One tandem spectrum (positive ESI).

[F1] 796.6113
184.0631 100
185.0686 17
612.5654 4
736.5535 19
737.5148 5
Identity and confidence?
Tentative composition C46H85NO7P+. The selected precursor is its M+2 isotope peak. Elutes at 1208 s.

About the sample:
Instrument: LTQ Velos ETD
This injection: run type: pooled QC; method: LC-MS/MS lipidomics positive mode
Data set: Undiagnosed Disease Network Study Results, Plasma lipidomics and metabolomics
